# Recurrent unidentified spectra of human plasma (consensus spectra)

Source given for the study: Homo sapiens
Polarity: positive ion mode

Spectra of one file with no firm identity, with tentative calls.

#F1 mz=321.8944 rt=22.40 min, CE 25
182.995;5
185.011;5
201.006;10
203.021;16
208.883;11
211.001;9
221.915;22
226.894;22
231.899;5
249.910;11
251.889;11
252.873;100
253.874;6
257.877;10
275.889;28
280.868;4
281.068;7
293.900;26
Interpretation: Reads as inorganic or metal-containing ion.

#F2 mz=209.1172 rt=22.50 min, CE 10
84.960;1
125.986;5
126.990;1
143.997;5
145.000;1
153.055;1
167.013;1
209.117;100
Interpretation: Probably not a sample metabolite as such: calcium adduct ion, CaC6H21N2O3+.

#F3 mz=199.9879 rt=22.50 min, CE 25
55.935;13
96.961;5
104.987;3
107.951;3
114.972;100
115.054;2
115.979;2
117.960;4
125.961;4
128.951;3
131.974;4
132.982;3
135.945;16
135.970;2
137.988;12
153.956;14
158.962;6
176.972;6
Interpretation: Reads as inorganic or metal-containing ion.

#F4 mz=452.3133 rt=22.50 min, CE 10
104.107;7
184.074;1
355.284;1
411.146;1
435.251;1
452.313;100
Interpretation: Best ion formula, uncertain: C22H47NO6P+. Class: Glycerophospholipids.
Annotated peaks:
- 104.107 C5H14NO+
- 184.074 C5H15NO4P+
- 452.313 C22H47NO6P+ (precursor)

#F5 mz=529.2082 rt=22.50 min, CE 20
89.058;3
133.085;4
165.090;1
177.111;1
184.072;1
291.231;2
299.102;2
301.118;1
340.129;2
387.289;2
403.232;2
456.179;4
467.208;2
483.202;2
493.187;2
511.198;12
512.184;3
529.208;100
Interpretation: Best ion formula, uncertain: C29H29N4O6+.
Annotated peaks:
- 165.090 C8H11N3O+•
- 184.072 C7H10N3O3+
- 299.102 C16H15N2O4+
- 301.118 C16H17N2O4+
- 340.129 C18H18N3O4+ (C11H11NO2 lost)
- 456.179 C26H24N4O4+•
- 467.208 C28H27N4O3+ (CH2O3 lost)
- 483.202 C28H27N4O4+ (CH2O2 lost)
- 493.187 C29H25N4O4+ (2 H2O lost)
- 511.198 C29H27N4O5+ (H2O lost)
- 529.208 C29H29N4O6+ (precursor)

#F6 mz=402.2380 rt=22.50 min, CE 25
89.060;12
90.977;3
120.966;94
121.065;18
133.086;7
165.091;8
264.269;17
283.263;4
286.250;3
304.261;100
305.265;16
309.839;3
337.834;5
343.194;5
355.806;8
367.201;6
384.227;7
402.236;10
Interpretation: Likely the lipid SPBP 18:1;O2 (C18H38NO5P, [M+Na]+).
Annotated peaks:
- 121.065 C8H9O+
- 165.091 C10H13O2+
- 304.261 C18H35NNaO+ (H3PO4 lost)
- 384.227 C18H36NNaO4P+ (H2O lost)
- 402.236 C18H38NNaO5P+ (precursor)

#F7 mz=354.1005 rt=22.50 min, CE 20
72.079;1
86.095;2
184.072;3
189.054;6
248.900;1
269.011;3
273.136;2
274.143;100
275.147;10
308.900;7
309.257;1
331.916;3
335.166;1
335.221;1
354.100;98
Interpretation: Likely formula C16H19NO6S ([M+H]+, ion C16H20NO6S+). A better scan would help confirm this.
Annotated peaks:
- 189.054 C11H9O3+ (C5H11NO3S lost)
- 274.143 C16H20NO3+ (SO3 lost)
- 354.100 C16H20NO6S+ (precursor)
Possible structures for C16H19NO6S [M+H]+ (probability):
- O=C(C=CC=Cc1ccc(O)c(OS(=O)(=O)O)c1)N1CCCCC1 (in silico): 0.08
- O=C(C=CC=Cc1ccc(OS(=O)(=O)O)c(O)c1)N1CCCCC1 (in silico): 0.06
- something else: 0.86

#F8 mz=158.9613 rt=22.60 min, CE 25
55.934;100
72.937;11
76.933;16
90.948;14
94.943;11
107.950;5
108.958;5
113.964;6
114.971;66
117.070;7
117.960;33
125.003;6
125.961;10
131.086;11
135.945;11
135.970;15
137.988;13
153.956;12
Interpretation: Reads as inorganic or metal-containing ion.
